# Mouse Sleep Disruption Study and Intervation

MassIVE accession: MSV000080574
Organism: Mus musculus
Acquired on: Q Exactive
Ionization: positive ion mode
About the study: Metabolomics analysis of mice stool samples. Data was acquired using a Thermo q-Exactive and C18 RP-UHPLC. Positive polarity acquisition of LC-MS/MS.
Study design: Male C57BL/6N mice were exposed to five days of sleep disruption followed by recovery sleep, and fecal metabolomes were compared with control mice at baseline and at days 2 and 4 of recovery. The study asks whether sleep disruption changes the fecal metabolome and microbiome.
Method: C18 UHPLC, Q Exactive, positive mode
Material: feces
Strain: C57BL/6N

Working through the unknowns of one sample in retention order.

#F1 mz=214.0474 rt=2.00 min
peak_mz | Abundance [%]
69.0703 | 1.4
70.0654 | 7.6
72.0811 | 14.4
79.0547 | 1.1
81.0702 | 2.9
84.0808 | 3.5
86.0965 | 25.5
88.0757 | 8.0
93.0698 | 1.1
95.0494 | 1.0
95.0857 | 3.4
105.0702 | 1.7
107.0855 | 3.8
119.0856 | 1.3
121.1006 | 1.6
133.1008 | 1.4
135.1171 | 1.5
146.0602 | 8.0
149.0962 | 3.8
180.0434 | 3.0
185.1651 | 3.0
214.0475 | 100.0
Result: Tentative composition C10H9NNaO3+.

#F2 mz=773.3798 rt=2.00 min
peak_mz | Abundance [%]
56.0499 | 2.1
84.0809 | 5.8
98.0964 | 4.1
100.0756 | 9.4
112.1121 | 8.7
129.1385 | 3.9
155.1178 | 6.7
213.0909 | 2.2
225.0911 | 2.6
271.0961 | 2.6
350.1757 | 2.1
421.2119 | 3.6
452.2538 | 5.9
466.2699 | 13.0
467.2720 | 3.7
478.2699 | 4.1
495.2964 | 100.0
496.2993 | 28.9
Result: Fragments with one fitting formula: 112.1121 C7H14N+, 84.0809 C5H10N+. No confident formula. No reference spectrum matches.

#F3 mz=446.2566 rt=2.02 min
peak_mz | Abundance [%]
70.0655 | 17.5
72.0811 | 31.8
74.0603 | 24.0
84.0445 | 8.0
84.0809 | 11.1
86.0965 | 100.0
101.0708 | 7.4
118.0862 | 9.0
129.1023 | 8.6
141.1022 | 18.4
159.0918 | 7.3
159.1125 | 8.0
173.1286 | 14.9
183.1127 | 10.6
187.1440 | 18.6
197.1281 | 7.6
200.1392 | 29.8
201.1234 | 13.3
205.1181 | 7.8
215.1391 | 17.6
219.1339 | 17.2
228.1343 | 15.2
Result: Tentative composition C19H36N5O7+. A better scan would help confirm this. Confidence 0.60.
Annotated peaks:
228.1343: C10H18N3O3+
219.1339: C9H19N2O4+
215.1391: C10H19N2O3+
205.1181: C8H17N2O4+
201.1234: C9H17N2O3+
200.1392: C9H18N3O2+
197.1281: C10H17N2O2+
187.1440: C9H19N2O2+
183.1127: C9H15N2O2+
173.1286: C8H17N2O2+
159.1125: C7H15N2O2+
159.0918: C10H11N2+
141.1022: C7H13N2O+
129.1023: C6H13N2O+
118.0862: C5H12NO2+
101.0708: C4H9N2O+
86.0965: C5H12N+
84.0809: C5H10N+
84.0445: C4H6NO+
74.0603: C3H8NO+
72.0811: C4H10N+
70.0655: C4H8N+

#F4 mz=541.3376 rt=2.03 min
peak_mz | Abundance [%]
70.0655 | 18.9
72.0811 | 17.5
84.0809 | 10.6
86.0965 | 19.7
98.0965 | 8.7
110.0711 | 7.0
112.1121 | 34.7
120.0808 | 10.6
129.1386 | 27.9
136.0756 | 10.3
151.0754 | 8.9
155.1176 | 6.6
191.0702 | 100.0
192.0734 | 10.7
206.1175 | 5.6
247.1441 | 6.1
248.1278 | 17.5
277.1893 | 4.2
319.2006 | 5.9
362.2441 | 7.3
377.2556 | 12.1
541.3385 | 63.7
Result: Ion C30H45N4O5+, likely [M+H]+ of C30H44N4O5; structure open. Confidence 0.88.
Annotated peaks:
541.3385: C30H45N4O5+ (precursor)
377.2556: C20H33N4O3+ (loss of C10H12O2)
362.2441: C20H32N3O3+ (loss of C10H13NO2)
319.2006: C18H27N2O3+
248.1278: C14H18NO3+
247.1441: C14H19N2O2+
206.1175: C12H16NO2+
191.0702: C11H11O3+
155.1176: C8H15N2O+
151.0754: C9H11O2+
136.0756: C8H10NO+
129.1386: C7H17N2+
112.1121: C7H14N+
110.0711: C5H8N3+
98.0965: C6H12N+
86.0965: C5H12N+
84.0809: C5H10N+
72.0811: C4H10N+
70.0655: C4H8N+

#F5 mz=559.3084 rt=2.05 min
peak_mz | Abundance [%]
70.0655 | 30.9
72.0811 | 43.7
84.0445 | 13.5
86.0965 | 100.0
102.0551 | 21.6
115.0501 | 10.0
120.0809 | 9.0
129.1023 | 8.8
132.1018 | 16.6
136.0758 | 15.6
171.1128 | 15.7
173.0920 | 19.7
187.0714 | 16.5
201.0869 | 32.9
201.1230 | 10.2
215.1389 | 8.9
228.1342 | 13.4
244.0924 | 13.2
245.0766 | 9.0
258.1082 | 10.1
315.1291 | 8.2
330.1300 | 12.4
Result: Ion C24H43N6O9+, likely [M+H]+ of C24H42N6O9; structure open. A better scan would help confirm this. Confidence 0.72.
Annotated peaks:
330.1300: C13H20N3O7+
315.1291: C12H19N4O6+
258.1082: C10H16N3O5+
244.0924: C9H14N3O5+
228.1342: C10H18N3O3+
215.1389: C10H19N2O3+
201.1230: C9H17N2O3+
173.0920: C7H13N2O3+
171.1128: C8H15N2O2+
136.0758: C8H10NO+
132.1018: C6H14NO2+
129.1023: C6H13N2O+
115.0501: C4H7N2O2+
102.0551: C4H8NO2+
86.0965: C5H12N+
84.0445: C4H6NO+
72.0811: C4H10N+
70.0655: C4H8N+

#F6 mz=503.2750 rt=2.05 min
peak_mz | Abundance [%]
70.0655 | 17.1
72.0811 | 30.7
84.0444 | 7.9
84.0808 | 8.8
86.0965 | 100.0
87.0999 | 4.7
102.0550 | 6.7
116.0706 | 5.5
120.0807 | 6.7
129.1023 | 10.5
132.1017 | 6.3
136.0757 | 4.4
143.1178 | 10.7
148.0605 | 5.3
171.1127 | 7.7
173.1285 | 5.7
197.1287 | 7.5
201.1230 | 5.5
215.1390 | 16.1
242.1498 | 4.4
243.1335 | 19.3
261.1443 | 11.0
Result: Tentative composition C22H39N4O9+. A better scan would help confirm this. Confidence 0.61.
Annotated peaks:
261.1443: C11H21N2O5+
243.1335: C11H19N2O4+
242.1498: C11H20N3O3+
215.1390: C10H19N2O3+
201.1230: C9H17N2O3+
197.1287: C10H17N2O2+
173.1285: C8H17N2O2+
171.1127: C8H15N2O2+
148.0605: C5H10NO4+
143.1178: C7H15N2O+
136.0757: C8H10NO+
132.1017: C6H14NO2+
129.1023: C6H13N2O+
116.0706: C5H10NO2+
102.0550: C4H8NO2+
86.0965: C5H12N+
84.0808: C5H10N+
84.0444: C4H6NO+
72.0811: C4H10N+
70.0655: C4H8N+

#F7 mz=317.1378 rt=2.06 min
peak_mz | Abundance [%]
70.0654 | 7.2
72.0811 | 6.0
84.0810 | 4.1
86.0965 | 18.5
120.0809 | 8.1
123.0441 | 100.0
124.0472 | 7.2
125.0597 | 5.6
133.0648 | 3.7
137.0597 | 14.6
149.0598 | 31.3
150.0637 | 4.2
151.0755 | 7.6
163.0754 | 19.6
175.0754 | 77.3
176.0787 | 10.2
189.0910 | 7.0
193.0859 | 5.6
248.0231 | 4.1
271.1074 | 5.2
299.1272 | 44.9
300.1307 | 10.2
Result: Neutral losses: H2O to 299.1272. Fragments with one fitting formula: 86.0965 C5H12N+, 72.0811 C4H10N+, 70.0654 C4H8N+. Possible markers: 86.0965 (leucine or isoleucine immonium). No confident formula. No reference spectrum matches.

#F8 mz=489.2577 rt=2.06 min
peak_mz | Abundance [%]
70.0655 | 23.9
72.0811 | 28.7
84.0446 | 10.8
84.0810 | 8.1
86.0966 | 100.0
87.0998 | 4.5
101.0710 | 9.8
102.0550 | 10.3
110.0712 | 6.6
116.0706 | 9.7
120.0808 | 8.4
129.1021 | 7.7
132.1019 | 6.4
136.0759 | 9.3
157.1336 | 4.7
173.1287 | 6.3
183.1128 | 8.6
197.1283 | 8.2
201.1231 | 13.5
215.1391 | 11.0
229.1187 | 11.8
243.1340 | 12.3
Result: The ion is C21H37N4O9+. A better scan would help confirm this. Confidence 0.93.
Annotated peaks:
243.1340: C11H19N2O4+
229.1187: C10H17N2O4+
215.1391: C10H19N2O3+
201.1231: C9H17N2O3+
197.1283: C10H17N2O2+
183.1128: C9H15N2O2+
173.1287: C8H17N2O2+
157.1336: C8H17N2O+
136.0759: C8H10NO+
132.1019: C6H14NO2+
129.1021: C6H13N2O+
116.0706: C5H10NO2+
110.0712: C5H8N3+
102.0550: C4H8NO2+
101.0710: C4H9N2O+
86.0966: C5H12N+
84.0810: C5H10N+
84.0446: C4H6NO+
72.0811: C4H10N+
70.0655: C4H8N+
